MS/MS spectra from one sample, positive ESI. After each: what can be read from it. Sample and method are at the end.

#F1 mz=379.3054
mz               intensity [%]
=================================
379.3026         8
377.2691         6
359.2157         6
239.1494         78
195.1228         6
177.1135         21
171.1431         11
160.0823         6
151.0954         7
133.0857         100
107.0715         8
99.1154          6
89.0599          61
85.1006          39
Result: Best ion formula, uncertain: C20H43O6+. A better scan would help confirm this. RT = 3.9 min.
Assigned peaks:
- 85.1006 C6H13+
- 89.0599 C4H9O2+
- 133.0857 C6H13O3+
- 151.0954 C6H15O4+
- 195.1228 C8H19O5+
- 239.1494 C10H23O6+
- 379.3026 precursor
Chance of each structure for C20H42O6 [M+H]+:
- 2-[2-[2-[2-(2-decoxyethoxy)ethoxy]ethoxy]ethoxy]ethanol, CCCCCCCCCCOCCOCCOCCOCCOCCO, p=26%
- CC(C)CCCCCCCOCCOCCOCCOCCOCCO, p=10%
- CCCCCCC(C)CCOCCOCCOCCOCCOCCO, p=7%
- CCCCCCCC(C)COCCOCCOCCOCCOCCO, p=3%
- CCCCCC(CC)CCOCCOCCOCCOCCOCCO, p=3%
- none of these, p=51%

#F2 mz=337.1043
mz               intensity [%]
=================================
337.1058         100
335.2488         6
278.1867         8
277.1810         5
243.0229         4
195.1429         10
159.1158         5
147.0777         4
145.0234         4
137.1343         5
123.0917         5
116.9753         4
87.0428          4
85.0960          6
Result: Best ion formula, uncertain: C18H18NaO5+. A better scan would help confirm this. RT = 4.0 min

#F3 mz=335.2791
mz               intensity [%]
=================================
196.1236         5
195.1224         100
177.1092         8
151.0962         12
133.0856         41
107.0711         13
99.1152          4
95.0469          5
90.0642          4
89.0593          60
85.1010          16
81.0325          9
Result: Tentatively 2-[2-[2-(2-decoxyethoxy)ethoxy]ethoxy]ethanol, CCCCCCCCCCOCCOCCOCCOCCO or a related isomer (C18H38O5, [M+H]+). Class: Organooxygen compounds. RT = 4.0 min.
Assigned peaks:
- 81.0325 C5H5O+
- 85.1010 C6H13+
- 151.0962 C6H15O4+
- 195.1224 C8H19O5+
Chance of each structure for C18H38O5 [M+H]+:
- 2-[2-[2-(2-decoxyethoxy)ethoxy]ethoxy]ethanol, CCCCCCCCCCOCCOCCOCCOCCO, p=54%
- 2-[2-[2-[2-(3-methylnonoxy)ethoxy]ethoxy]ethoxy]ethanol, CCCCCCC(C)CCOCCOCCOCCOCCO, p=6%
- 2-[2-[2-[2-(2-methylnonoxy)ethoxy]ethoxy]ethoxy]ethanol, CCCCCCCC(C)COCCOCCOCCOCCO, p=3%
- none of these, p=37%

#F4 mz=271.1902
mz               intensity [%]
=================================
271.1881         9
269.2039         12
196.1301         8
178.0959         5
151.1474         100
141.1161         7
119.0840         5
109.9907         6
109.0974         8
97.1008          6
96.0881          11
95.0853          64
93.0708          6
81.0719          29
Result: Ion C15H27O4+, likely [M+H]+ of C15H26O4; structure open. A better scan would help confirm this. RT = 4.0 min.
Assigned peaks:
- 95.0853 C7H11+
- 97.1008 C7H13+
- 151.1474 C11H19+
- 271.1881 precursor

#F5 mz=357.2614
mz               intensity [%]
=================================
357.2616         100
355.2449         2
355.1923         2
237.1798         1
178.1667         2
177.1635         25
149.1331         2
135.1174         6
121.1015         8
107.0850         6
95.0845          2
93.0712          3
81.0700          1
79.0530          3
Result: Small ions: 121.1015 C9H13+, 107.0850 C8H11+, 81.0700 C6H9+. RT = 4.0 min

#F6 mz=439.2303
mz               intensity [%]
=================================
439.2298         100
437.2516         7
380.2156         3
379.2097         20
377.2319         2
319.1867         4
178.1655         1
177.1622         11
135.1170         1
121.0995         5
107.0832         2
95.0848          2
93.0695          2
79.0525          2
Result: Best ion formula, uncertain: C21H36NaO8+. A better scan would help confirm this. RT = 4.0 min.
Assigned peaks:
- 93.0695 C7H9+
- 95.0848 C7H11+
- 135.1170 C10H15+
- 319.1867 C17H28NaO4+
- 439.2298 precursor

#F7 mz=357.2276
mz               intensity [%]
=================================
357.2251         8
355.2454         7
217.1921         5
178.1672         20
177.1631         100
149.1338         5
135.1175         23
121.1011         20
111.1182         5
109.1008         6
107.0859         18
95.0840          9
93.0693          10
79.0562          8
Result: Ion C19H33O6+, likely [M+H]+ of C19H32O6; structure open. A better scan would help confirm this. RT = 4.0 min.
Assigned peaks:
- 93.0693 C7H9+
- 107.0859 C8H11+
- 109.1008 C8H13+
- 121.1011 C9H13+
- 135.1175 C10H15+
- 177.1631 C13H21+
- 357.2251 precursor

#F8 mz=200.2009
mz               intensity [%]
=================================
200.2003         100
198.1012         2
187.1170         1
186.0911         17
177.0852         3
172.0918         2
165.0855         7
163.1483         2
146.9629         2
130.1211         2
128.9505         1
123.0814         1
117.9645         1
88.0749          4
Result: Ion C12H26NO+, likely [M+H]+ of C12H25NO; structure open. RT = 4.1 min

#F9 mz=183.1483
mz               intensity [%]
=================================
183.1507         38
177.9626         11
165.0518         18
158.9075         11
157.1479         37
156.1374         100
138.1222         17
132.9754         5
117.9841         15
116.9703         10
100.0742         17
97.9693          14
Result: Composition C10H19N2O+; not identified further. A better scan would help confirm this. RT = 4.1 min

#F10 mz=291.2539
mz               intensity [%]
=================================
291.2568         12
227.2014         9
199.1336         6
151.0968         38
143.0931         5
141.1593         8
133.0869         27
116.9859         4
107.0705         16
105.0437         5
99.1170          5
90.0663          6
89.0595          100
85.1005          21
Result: Ion C16H35O4+, likely [M+H]+ of C16H34O4; structure open. Class: Organooxygen compounds. A better scan would help confirm this. RT = 4.1 min.
Assigned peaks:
- 85.1005 C6H13+
- 99.1170 C7H15+
- 107.0705 C4H11O3+
- 151.0968 C6H15O4+
Chance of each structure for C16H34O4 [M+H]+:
- 2-[2-(2-decoxyethoxy)ethoxy]ethanol, CCCCCCCCCCOCCOCCOCCO, p=44%
- 2-[2-(2-decan-2-yloxyethoxy)ethoxy]ethanol, CCCCCCCCC(C)OCCOCCOCCO, p=13%
- 2-[2-(2-decan-3-yloxyethoxy)ethoxy]ethanol, CCCCCCCC(CC)OCCOCCOCCO, p=4%
- none of these, p=39%

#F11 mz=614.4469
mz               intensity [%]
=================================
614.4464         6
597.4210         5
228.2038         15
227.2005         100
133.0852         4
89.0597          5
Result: Tentatively CCCCCCCCCCCC(=O)OCCOCCOCCOCCOCCOCCOCCOCCOCCO or a related isomer (C30H60O11, [M+NH4]+). Class: Fatty Acyls. RT = 4.3 min.
Assigned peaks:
- 89.0597 C4H9O2+
- 133.0852 C6H13O3+
- 227.2005 C14H27O2+
- 597.4210 C30H61O11+
- 614.4464 precursor
Chance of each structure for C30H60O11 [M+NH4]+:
- CCCCCCCCCCCC(=O)OCCOCCOCCOCCOCCOCCOCCOCCOCCO, p=58%
- none of these, p=42%

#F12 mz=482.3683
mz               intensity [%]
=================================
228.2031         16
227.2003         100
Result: Likely CCCCCCCCCCCC(=O)OCCOCCOCCOCCOCCOCCO or a close isomer (C24H48O8, [M+NH4]+). Class: Fatty Acyls. RT = 4.4 min.
Assigned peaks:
- 227.2003 C14H27O2+
Chance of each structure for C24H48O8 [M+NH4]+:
- CCCCCCCCCCCC(=O)OCCOCCOCCOCCOCCOCCO, p=77%
- none of these, p=23%

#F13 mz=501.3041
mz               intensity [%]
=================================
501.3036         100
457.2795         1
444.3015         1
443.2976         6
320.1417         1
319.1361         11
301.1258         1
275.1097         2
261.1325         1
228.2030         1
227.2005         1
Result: Likely CCCCCCCCCCCC(=O)OCCOCCOCCOCCOCCOCC(=O)O or a close isomer (C24H46O9, [M+Na]+). Class: Carboxylic acids and derivatives. RT = 4.4 min.
Assigned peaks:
- 227.2005 C14H27O2+
- 261.1325 C12H21O6+
- 275.1097 C10H20NaO7+
- 301.1258 C12H22NaO7+
- 319.1361 C12H24NaO8+
- 501.3036 precursor
Chance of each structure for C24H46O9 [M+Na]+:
- CCCCCCCCCCCC(=O)OCCOCCOCCOCCOCCOCC(=O)O, p=73%
- none of these, p=27%

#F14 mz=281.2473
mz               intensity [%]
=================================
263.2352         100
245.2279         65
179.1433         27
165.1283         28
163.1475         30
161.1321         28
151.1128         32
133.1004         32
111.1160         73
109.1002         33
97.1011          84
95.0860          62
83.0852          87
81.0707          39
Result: Ion C18H33O2+, likely [M+H]+ of C18H32O2; structure open. Class: Fatty Acyls. RT = 4.5 min.
Assigned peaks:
- 83.0852 C6H11+
- 95.0860 C7H11+
- 97.1011 C7H13+
- 109.1002 C8H13+
- 111.1160 C8H15+
- 133.1004 C10H13+
- 163.1475 C12H19+
- 179.1433 C12H19O+

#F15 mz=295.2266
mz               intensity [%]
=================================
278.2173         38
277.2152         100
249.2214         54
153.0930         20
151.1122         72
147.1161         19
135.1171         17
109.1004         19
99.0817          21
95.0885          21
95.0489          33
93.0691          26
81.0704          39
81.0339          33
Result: A weak lead: FA 18:3;O, C18H30O3, [M+H]+. RT = 4.5 min.
Assigned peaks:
- 81.0339 C5H5O+
- 81.0704 C6H9+
- 93.0691 C7H9+
- 95.0489 C6H7O+
- 109.1004 C8H13+
- 135.1171 C10H15+
- 147.1161 C11H15+
- 151.1122 C10H15O+
- 249.2214 C17H29O+
- 277.2152 C18H29O2+

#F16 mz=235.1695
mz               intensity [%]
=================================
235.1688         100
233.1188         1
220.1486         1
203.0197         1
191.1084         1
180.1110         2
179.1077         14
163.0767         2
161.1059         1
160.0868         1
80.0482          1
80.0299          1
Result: Composition C15H23O2+; not identified further. A better scan would help confirm this. RT = 4.6 min

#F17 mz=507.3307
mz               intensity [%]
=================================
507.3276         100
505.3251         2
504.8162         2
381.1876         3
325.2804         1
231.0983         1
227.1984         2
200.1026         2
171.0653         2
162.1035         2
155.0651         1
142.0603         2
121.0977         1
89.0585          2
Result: Best ion formula, uncertain: C27H48NaO7+. This ion alone may not settle the call. RT = 4.6 min

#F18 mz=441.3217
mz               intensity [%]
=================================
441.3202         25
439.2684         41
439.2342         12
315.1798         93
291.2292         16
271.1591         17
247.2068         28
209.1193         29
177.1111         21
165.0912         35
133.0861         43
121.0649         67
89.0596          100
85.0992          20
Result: Ion C25H45O6+, likely [M+H]+ of C25H44O6; structure open. Class: Benzene and substituted derivatives. A better scan would help confirm this. RT = 4.6 min.
Assigned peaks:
- 121.0649 C8H9O+
- 165.0912 C10H13O2+
- 315.1798 C16H27O6+
- 441.3202 precursor
Chance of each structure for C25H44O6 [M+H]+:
- CCCCCCC(C)(C)c1ccc(OCCOCCOCCOCCOCCO)cc1, p=19%
- CCCCCCCCCc1ccc(OCCOCCOCCOCCOCCO)cc1, p=18%
- none of these, p=63%

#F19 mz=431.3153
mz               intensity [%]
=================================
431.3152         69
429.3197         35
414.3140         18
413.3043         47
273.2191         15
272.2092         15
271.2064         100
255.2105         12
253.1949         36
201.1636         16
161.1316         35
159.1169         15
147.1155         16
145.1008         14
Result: Ion C27H43O4+, likely [M+H]+ of C27H42O4; structure open. Class: Steroids and steroid derivatives. RT = 4.7 min.
Assigned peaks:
- 145.1008 C11H13+
- 147.1155 C11H15+
- 159.1169 C12H15+
- 161.1316 C12H17+
- 201.1636 C15H21+
- 253.1949 C19H25+
- 255.2105 C19H27+
- 413.3043 C27H41O3+
- 431.3152 precursor

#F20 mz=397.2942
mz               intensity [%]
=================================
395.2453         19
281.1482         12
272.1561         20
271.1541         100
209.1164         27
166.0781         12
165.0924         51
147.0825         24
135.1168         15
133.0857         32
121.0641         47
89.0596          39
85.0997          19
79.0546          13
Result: Ion C23H41O5+, likely [M+H]+ of C23H40O5; structure open. RT = 4.7 min.
Assigned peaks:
- 79.0546 C6H7+
- 121.0641 C8H9O+
- 135.1168 C10H15+
- 166.0781 C13H10+•
- 209.1164 C12H17O3+
- 271.1541 C14H23O5+

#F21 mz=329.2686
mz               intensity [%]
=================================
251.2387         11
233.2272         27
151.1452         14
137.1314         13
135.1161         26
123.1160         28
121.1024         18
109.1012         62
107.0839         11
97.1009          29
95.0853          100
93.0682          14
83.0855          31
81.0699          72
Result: Tentatively Avocadene 1-acetate, C=CCCCCCCCCCCCC(O)CC(O)COC(C)=O or a related isomer (C19H36O4, [M+H]+). Class: Fatty Acyls. RT = 4.9 min.
Assigned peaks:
- 81.0699 C6H9+
- 83.0855 C6H11+
- 95.0853 C7H11+
- 97.1009 C7H13+
- 109.1012 C8H13+
- 123.1160 C9H15+
- 135.1161 C10H15+
- 137.1314 C10H17+
Chance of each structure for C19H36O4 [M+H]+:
- Avocadene 1-acetate, C=CCCCCCCCCCCCC(O)CC(O)COC(C)=O, p=67%
- [(3R,5R)-1,3-dihydroxyheptadec-16-en-5-yl] acetate, C=CCCCCCCCCCCC(CC(O)CCO)OC(C)=O, p=7%
- 3,5-dihydroxyheptadec-16-enyl acetate, C=CCCCCCCCCCCC(O)CC(O)CCOC(C)=O, p=5%
- 1,5-dihydroxyheptadec-16-en-3-yl acetate, C=CCCCCCCCCCCC(O)CC(CCO)OC(C)=O, p=4%
- none of these, p=17%

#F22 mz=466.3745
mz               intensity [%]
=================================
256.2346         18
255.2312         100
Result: Tentatively CCCCCCCCCCCCCC(=O)OCCOCCOCCOCCOCCO or a related isomer (C24H48O7, [M+NH4]+). Class: Fatty Acyls. RT = 5.2 min.
Assigned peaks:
- 255.2312 C16H31O2+
Chance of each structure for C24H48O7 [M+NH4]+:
- CCCCCCCCCCCCCC(=O)OCCOCCOCCOCCOCCO, p=67%
- none of these, p=33%

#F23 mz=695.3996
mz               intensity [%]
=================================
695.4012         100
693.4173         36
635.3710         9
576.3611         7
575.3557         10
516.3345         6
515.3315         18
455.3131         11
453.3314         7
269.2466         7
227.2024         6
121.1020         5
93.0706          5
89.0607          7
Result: Not annotated. RT = 5.2 min

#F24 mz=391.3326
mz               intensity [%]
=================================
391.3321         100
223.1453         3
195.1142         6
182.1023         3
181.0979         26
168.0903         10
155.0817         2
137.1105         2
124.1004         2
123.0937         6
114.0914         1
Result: Best ion formula, uncertain: C27H44Na+. This ion alone may not settle the call. RT = 5.2 min

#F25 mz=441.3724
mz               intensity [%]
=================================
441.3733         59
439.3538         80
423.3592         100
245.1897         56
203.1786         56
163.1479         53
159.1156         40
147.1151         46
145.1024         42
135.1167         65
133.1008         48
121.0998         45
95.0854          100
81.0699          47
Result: Composition C30H49O2+; not identified further. RT = 5.4 min

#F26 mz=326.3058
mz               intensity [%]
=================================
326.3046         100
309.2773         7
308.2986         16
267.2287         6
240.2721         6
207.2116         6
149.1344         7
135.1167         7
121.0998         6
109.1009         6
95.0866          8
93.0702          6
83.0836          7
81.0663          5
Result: Composition C20H40NO2+; not identified further. RT = 5.4 min

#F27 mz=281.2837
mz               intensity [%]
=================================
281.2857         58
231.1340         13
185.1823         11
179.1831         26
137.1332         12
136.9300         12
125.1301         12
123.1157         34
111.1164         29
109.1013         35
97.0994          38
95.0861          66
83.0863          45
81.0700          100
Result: Small ions: 111.1164 C8H15+, 109.1013 C8H13+, 81.0700 C6H9+. RT = 5.4 min

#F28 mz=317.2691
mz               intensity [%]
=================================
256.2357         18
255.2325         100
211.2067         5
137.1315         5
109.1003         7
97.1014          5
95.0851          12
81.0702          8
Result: Likely 2-(2-hydroxyethoxy)ethyl tetradecanoate, CCCCCCCCCCCCCC(=O)OCCOCCO or a close isomer (C18H36O4, [M+H]+). Class: Fatty Acyls. RT = 5.5 min.
Assigned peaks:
- 81.0702 C6H9+
- 95.0851 C7H11+
- 97.1014 C7H13+
- 109.1003 C8H13+
- 137.1315 C10H17+
- 255.2325 C16H31O2+
Chance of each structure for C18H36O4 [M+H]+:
- 2-(2-hydroxyethoxy)ethyl tetradecanoate, CCCCCCCCCCCCCC(=O)OCCOCCO, p=73%
- none of these, p=27%

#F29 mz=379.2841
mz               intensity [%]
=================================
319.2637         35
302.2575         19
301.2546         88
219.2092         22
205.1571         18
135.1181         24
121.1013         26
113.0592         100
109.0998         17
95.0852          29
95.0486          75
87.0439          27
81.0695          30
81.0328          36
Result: Tentatively Persenone A, CCCCCC=CCC=CCCCCCC=CC(=O)CC(O)COC(C)=O or a related isomer (C23H38O4, [M+H]+). RT = 5.6 min.
Assigned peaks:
- 81.0328 C5H5O+
- 81.0695 C6H9+
- 87.0439 C4H7O2+
- 95.0486 C6H7O+
- 95.0852 C7H11+
- 113.0592 C6H9O2+
- 121.1013 C9H13+
- 319.2637 C21H35O2+
Chance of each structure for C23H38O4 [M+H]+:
- Persenone A, CCCCCC=CCC=CCCCCCC=CC(=O)CC(O)COC(C)=O, p=52%
- none of these, p=48%

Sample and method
Organism: Homo sapiens
Mass spectrometer: maXis
Preparation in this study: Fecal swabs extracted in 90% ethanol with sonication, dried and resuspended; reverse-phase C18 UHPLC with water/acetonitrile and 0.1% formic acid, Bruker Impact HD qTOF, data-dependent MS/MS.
Material: feces (swab extract)
Extract: 90% ethanol
Title: AMG 500 09202016
